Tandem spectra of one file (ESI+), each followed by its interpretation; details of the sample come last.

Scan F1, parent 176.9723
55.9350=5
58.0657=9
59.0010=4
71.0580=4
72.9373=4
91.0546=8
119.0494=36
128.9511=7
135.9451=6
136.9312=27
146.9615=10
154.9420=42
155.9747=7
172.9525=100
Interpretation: Likely inorganic or metal-containing ion. It comes off at 31 s.

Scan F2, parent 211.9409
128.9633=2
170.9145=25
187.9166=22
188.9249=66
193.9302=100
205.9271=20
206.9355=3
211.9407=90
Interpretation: Likely inorganic or metal-containing ion. It comes off at 27 s.

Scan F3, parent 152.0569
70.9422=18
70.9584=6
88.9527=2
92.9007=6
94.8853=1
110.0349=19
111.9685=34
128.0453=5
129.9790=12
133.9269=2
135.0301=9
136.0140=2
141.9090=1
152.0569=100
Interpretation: Composition C5H6N5O+; not identified further. It comes off at 30 s.

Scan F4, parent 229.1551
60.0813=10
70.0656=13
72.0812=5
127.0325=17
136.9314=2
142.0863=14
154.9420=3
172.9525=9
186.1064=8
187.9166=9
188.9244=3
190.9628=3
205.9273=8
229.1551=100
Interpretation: Composition C11H21N2O3+; not identified further. A better scan would help confirm this. It comes off at 23 s.

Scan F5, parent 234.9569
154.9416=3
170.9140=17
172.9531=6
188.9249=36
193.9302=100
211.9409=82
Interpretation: Likely inorganic or metal-containing ion. It comes off at 24 s.

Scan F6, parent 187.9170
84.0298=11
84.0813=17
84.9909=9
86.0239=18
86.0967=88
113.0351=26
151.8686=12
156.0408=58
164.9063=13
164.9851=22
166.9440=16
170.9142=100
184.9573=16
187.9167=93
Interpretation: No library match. No formula scored well. It comes off at 24 s.

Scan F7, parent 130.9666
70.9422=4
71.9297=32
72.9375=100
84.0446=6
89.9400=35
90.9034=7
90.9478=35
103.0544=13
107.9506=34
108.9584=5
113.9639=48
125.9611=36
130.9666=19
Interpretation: Likely inorganic or metal-containing ion. It comes off at 32 s.

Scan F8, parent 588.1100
79.0650=2
97.0286=16 "C5H5O2+"
136.0619=100 "C5H6N5+"
137.0650=2
216.0726=2
232.0845=3
348.0734=2
428.0368=11
Interpretation: Likely CCOC1OC(COP(=O)(O)OP(=O)(O)OCC2OC(n3cnc4c(N)ncnc43)C(O)C2O)C(O)C1O or a close isomer (C17H27N5O14P2, [M+H]+). Class: Purine nucleotides. It comes off at 25 s.
Candidates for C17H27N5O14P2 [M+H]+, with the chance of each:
  0.70 CCOC1OC(COP(=O)(O)OP(=O)(O)OCC2OC(n3cnc4c(N)ncnc43)C(O)C2O)C(O)C1O
  0.30 not listed

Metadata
Species: Mus musculus
MS platform: Q Exactive
Sample: material: ovary; method: C18 reverse phase, positive ESI, Q Exactive; sex: female; extract: methanol-water (1:1)
Study: ABX 3D Mouse Plates 17-21
Tags: Antibiotics, mouse models
MassIVE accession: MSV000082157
